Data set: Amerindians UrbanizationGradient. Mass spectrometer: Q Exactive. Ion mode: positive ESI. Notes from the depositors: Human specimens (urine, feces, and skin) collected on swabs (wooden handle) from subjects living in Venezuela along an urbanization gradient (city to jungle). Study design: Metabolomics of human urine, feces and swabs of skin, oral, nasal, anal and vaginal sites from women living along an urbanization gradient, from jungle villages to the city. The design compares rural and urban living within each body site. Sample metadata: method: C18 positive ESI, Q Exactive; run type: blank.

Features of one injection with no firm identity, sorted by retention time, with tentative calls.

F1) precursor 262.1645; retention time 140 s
55.055	190	C4H7+
66.041	132
81.070	316	C6H9+
84.081	575
86.097	229
90.977	915
103.054	142	C8H7+
120.081	301
123.080	157	C8H11O+
123.117	267	C9H15+
150.999	157
157.016	154
159.080	219	C11H11O+
162.128	999	C11H16N+
175.028	541
193.039	185
201.168	153
209.116	191
227.128	611	C12H19O4+ (H2O + NH3 lost)
-> Ion formula probably C12H24NO5+. This ion alone may not settle the call. Confidence 0.69.

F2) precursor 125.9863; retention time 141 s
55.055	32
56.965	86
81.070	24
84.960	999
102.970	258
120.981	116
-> Probably not a sample metabolite as such: calcium adduct ion, CaC3H4NO2+. Confidence 0.65.

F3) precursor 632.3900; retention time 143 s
69.034	74	C4H5O+
72.925	55
87.044	337	C4H7O2+
89.060	999	C4H9O2+
99.044	381	C5H7O2+
111.044	119	C6H7O2+
133.086	840	C6H13O3+
155.070	245	C8H11O3+
177.112	119	C8H17O4+
190.789	57
199.097	65	C10H15O4+
247.837	68
273.767	66
443.302	67
458.963	79
-> Ion formula probably C28H58NO14+. Confidence 0.59.

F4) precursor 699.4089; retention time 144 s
81.070	40	C6H9+
84.081	256	C5H10N+
102.091	63	C5H12NO+
105.969	32
123.117	397	C9H15+
145.049	124	C6H9O4+
159.065	164	C7H11O4+
166.159	41	C11H20N+
202.107	999	C9H16NO4+
216.123	713	C10H18NO4+
284.185	149	C15H26NO4+
298.201	143	C16H28NO4+
485.283	65
495.296	34
499.295	33
521.069	39
547.282	34
630.061	33
699.408	74	precursor
-> Ion formula probably C36H55N6O8+. This ion alone may not settle the call. Confidence 0.50.

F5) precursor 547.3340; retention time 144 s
56.985	25
57.038	27
70.065	54
84.081	59
86.097	49
87.044	81	C4H7O2+
89.060	999	C4H9O2+
110.970	33
126.092	56
133.086	649	C6H13O3+
134.917	32
151.138	34
156.078	31
168.101	51
177.113	59	C8H17O4+
234.149	39
235.145	36
250.071	38
403.099	128
404.099	200
440.187	35
515.788	38
-> Ion formula probably C24H51O13+. This ion alone may not settle the call. Confidence 0.81.

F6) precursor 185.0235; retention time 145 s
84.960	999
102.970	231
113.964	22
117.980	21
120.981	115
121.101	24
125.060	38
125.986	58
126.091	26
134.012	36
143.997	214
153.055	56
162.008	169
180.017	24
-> Probably not a sample metabolite as such: calcium adduct ion, CaC5H9N2O3+. Confidence 0.93.

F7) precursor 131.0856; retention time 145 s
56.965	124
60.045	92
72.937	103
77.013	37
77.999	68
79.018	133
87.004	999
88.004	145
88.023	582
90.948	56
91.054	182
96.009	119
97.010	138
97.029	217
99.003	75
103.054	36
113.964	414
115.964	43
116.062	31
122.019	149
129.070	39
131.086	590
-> Ion formula probably C10H11+. This scan alone may not settle the call. Much of the strong signal is not assigned to this ion.

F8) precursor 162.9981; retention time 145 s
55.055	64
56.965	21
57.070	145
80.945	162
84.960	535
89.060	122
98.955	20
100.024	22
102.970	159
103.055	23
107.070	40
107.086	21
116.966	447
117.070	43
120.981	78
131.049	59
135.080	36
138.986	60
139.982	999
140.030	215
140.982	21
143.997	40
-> Likely inorganic or metal-containing ion. Confidence 0.80.

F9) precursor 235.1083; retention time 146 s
147.092	119	C9H11N2+ (C3H4O3 lost)
161.108	33	C10H13N2+ (C2H2O3 lost)
173.071	34	C10H9N2O+ (C2H6O2 lost)
189.103	114	C11H13N2O+ (CH2O2 lost)
191.082	470	C10H11N2O2+ (C2H4O lost)
217.097	721	C12H13N2O2+ (H2O lost)
218.101	25
235.108	999	precursor
-> Tentatively 4-(2-hydroxyethyl)-6,7-dimethyl-1H-quinoxaline-2,3-dione, Cc1cc2[nH]c(=O)c(=O)n(CCO)c2cc1C (C12H14N2O3, [M+H]+). Confidence 0.56.
Candidates for C12H14N2O3 [M+H]+, with the chance of each: 4-(2-hydroxyethyl)-6,7-dimethyl-1H-quinoxaline-2,3-dione, Cc1cc2[nH]c(=O)c(=O)n(CCO)c2cc1C 0.56; none of these 0.44

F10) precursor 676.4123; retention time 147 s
69.034	76	C4H5O+
83.049	33
84.081	32
86.096	32
87.044	301	C4H7O2+
89.060	999	C4H9O2+
95.049	32
99.044	304	C5H7O2+
111.044	142	C6H7O2+
125.060	63	C7H9O2+
133.086	566	C6H13O3+
148.003	39
155.070	203	C8H11O3+
177.112	66	C8H17O4+
208.105	32
265.040	36
339.417	41
443.224	36
604.308	37
-> Ion formula probably C30H62NO15+. Confidence 0.59.
Candidates for C30H58O15 [M+NH4]+, with the chance of each: CCOCCOCCOCCOCCOCCOC1COC2C(OCCOCCOCCOCCOCCOCCO)COC12 (in silico) 0.12; none of these 0.88

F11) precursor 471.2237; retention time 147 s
60.056	45
72.081	64	C4H10N+
107.049	132	C7H7O+
114.103	259	C5H12N3+
115.087	34	C5H11N2O+
131.129	135	C5H15N4+
157.108	29	C6H13N4O+
207.065	28	C11H11O4+
217.050	512	C12H9O4+
218.053	19
235.075	18
253.086	24	C16H13O3+
263.069	42
267.101	48	C17H15O3+
277.085	115	C18H13O3+
295.096	552	C18H15O4+
296.100	30
305.079	39
323.091	255	C19H15O5+
394.168	25	C23H24NO5+ (CH7N3O lost)
436.186	66	C24H26N3O5+ (H2O + NH3 lost)
471.224	999	precursor
-> Ion C24H31N4O6+, likely [M+H]+ of C24H30N4O6; structure open. Confidence 0.78.

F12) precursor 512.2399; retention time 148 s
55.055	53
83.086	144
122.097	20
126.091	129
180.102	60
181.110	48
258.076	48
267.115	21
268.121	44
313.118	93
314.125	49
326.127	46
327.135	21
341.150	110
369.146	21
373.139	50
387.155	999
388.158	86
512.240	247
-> Ion formula probably C25H36NO10+. What was isolated is the M+2 isotope of that ion.

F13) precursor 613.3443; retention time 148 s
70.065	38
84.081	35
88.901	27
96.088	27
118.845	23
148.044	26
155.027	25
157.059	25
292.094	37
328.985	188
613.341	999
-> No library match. Formula: undetermined. By mass alone: 84.081 C5H10N+, 70.065 C4H8N+. Possible markers: 84.081 (lysine or pipecolate immonium), 70.065 (proline immonium).

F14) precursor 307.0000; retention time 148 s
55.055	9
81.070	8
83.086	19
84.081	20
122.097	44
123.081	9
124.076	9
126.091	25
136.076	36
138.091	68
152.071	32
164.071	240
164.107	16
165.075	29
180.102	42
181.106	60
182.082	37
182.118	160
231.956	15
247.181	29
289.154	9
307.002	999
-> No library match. Formula: undetermined. By mass alone: 84.081 C5H10N+, 83.086 C6H11+.

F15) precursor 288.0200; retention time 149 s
68.050	47	C4H6N+
92.049	176	C6H6N+
93.053	20
108.044	424	C6H6NO+
109.048	46
110.060	43	C6H8NO+
132.014	38
156.011	999	C6H6NO2S+
157.015	128
158.007	162
288.020	35	precursor
-> Tentatively Cc1onc(NS(=O)(=O)c2ccc(N)cc2)c1Cl (C10H10ClN3O3S, [M+H]+). Confidence 0.67.
Candidates for C10H10ClN3O3S [M+H]+, with the chance of each: Cc1onc(NS(=O)(=O)c2ccc(N)cc2)c1Cl 0.67; none of these 0.33

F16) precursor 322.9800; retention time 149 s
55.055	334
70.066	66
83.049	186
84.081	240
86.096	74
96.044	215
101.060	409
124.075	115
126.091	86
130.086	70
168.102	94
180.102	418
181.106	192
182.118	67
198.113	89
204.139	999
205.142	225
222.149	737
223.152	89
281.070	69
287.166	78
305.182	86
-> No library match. Formula: undetermined. By mass alone: 86.096 C5H12N+, 84.081 C5H10N+, 70.066 C4H8N+, 55.055 C4H7+. Possible markers: 84.081 (lysine or pipecolate immonium).

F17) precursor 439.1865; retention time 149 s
72.081	289	C4H10N+
84.081	30
116.071	48	C5H10NO2+
180.102	48	C10H14NO2+
201.055	999	C12H9O3+
202.057	50
244.061	28
256.060	680	C14H10NO4+
256.088	29
257.063	55
291.064	100	C18H11O4+
296.104	25
298.107	274	C17H16NO4+
315.133	64	C17H19N2O4+
323.091	464	C19H15O5+
324.095	53
394.165	27
422.159	408	C24H24NO6+ (NH3 lost)
423.163	23
439.186	862	precursor
-> Ion C24H27N2O6+, likely [M+H]+ of C24H26N2O6; structure open. Confidence 0.87.

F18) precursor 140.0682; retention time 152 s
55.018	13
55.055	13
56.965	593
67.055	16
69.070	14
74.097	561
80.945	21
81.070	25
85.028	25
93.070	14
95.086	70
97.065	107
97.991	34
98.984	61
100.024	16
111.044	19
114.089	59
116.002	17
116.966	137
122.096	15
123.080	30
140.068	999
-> Ion formula probably C5H11NNaO2+. The call may need more than this one scan. Much of the strong signal is not assigned to this ion.

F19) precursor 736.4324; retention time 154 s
69.034	121	C4H5O+
73.029	45	C3H5O2+
73.065	33
83.049	65	C5H7O+
87.044	340	C4H7O2+
89.060	999	C4H9O2+
95.049	29
99.044	242	C5H7O2+
107.070	34
111.044	141	C6H7O2+
117.091	28
125.060	66	C7H9O2+
129.055	39
131.070	52	C6H11O3+
133.086	583	C6H13O3+
137.060	35
155.070	157	C8H11O3+
173.081	61	C8H13O4+
175.096	29
177.112	123	C8H17O4+
199.096	34
447.347	35
-> Ion C32H66NO17+, likely [M+NH4]+ of C32H62O17; structure open. Confidence 0.88.
Candidates for C32H62O17 [M+NH4]+, with the chance of each: OCCOCCOCCOCCOCCOCCOCCOC1COC2C(OCCOCCOCCOCCOCCOCCO)COC12 (in silico) 0.12; none of these 0.88

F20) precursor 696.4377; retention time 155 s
73.065	22
87.044	178	C4H7O2+
89.060	999	C4H9O2+ (piece *CCOCCO)
117.091	22
131.070	42	C6H11O3+
133.086	540	C6H13O3+ (piece *CCOCCOCCO)
175.097	25
177.112	140	C8H17O4+ (piece *CCOCCOCCOCCO)
447.346	21
-> [M+NH4]+ of C30H62O16, probably HO-PEG15-OH, OCCOCCOCCOCCOCCOCCOCCOCCOCCOCCOCCOCCOCCOCCOCCO. Confidence 0.89.
Candidates for C30H62O16 [M+NH4]+, with the chance of each: HO-PEG15-OH, OCCOCCOCCOCCOCCOCCOCCOCCOCCOCCOCCOCCOCCOCCOCCO 0.89; none of these 0.11

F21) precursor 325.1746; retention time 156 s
83.086	26
126.091	65	C7H12NO+
136.076	109	C8H10NO+
164.071	999	C9H10NO2+
165.074	40
182.081	589	C9H12NO3+
183.085	20
-> Ion formula probably C16H25N2O5+. This ion alone may not settle the call. Confidence 0.52.

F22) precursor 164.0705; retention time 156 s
80.945	21
91.054	31
93.070	21
100.024	90
105.070	25
116.966	61
118.035	46
136.076	999	C8H10NO+ (CO lost)
137.079	21
139.982	142
140.030	46
140.071	23
140.982	40
141.978	37
164.071	310	precursor
-> The ion is C9H10NO2+. This scan alone may not settle the call. Confidence 0.98.
Candidates for C9H11NO3 [M+H-H2O]+, with the chance of each: Tyrosine, NC(Cc1ccc(O)cc1)C(=O)O 0.13; none of these 0.87
